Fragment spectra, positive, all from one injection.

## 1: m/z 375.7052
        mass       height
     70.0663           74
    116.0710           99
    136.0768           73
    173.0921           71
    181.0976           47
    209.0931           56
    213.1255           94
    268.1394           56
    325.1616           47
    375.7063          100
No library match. Formula: undetermined. Low-mass fragments fit 116.0710 C5H10NO2+, 70.0663 C4H8N+. Observed at 135 s.

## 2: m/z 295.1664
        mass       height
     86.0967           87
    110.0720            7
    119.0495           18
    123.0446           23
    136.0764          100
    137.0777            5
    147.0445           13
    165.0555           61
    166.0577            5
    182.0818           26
Tentatively H-Leu-Tyr-OH, CC(C)CC(N)C(=O)NC(Cc1ccc(O)cc1)C(=O)O or a related isomer (C15H22N2O4, [M+H]+). Class: Carboxylic acids and derivatives. Estimated probability 0.57. Observed at 138 s.
Peak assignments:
182.0818 C9H12NO3+
165.0555 C9H9O3+
147.0445 C9H7O2+
136.0764 C8H10NO+
123.0446 C7H7O2+
119.0495 C8H7O+
86.0967 C5H12N+
Possible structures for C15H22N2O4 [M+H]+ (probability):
H-Leu-Tyr-OH, CC(C)CC(N)C(=O)NC(Cc1ccc(O)cc1)C(=O)O: 57%
Ile-Tyr, CCC(C)C(N)C(=O)NC(Cc1ccc(O)cc1)C(=O)O: 9%
other: 34%

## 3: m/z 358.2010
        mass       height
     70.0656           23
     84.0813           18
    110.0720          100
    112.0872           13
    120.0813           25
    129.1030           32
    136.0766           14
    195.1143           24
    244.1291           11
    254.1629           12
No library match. Formula: undetermined. Low-mass fragments fit 84.0813 C5H10N+, 70.0656 C4H8N+. Observed at 138 s.

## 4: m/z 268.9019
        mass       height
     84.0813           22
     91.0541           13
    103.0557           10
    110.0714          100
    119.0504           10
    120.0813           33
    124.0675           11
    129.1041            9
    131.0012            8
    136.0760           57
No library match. Formula: undetermined. Observed at 138 s.

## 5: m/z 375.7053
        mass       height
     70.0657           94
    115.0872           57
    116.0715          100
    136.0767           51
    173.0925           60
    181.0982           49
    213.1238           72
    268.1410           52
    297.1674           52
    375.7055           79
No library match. Formula: undetermined. Low-mass fragments fit 116.0715 C5H10NO2+, 115.0872 C5H11N2O+, 70.0657 C4H8N+. Observed at 137 s.

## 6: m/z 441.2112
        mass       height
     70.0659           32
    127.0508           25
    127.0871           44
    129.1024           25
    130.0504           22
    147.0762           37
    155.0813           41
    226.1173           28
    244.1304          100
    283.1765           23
C18H29N6O7+; most likely C18H28N6O7 as [M+H]+. No structure assigned. Estimated probability 0.90. Observed at 136 s.
Peak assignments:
226.1173 C10H16N3O3+
155.0813 C7H11N2O2+
147.0762 C5H11N2O3+
130.0504 C5H8NO3+
127.0871 C6H11N2O+
127.0508 C5H7N2O2+
70.0659 C4H8N+
Possible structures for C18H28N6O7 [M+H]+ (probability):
NC(=O)CCC(NC(=O)C1CCCN1C(=O)C1CCCN1C(=O)CNC(N)=O)C(=O)O (in silico): 17%
other: 83%

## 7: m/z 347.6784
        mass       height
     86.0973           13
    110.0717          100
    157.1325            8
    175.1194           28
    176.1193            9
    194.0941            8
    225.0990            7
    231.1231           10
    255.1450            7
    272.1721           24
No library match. Formula: undetermined. Low-mass fragments fit 86.0973 C5H12N+. Observed at 136 s.

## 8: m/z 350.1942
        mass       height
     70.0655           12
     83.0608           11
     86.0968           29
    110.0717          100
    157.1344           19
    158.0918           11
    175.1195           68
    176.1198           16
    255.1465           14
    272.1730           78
Best ion formula, uncertain: C19H28NO5+. The call may need more than this one scan. Estimated probability 0.54. Observed at 134 s.
Peak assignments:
86.0968 C5H12N+
70.0655 C4H8N+

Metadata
Species: Homo sapiens
Instrument: maXis
Sample: time: time point 5; extract: methanol; material: saliva
Data set: SEED - Saliva Metabolomics
Repository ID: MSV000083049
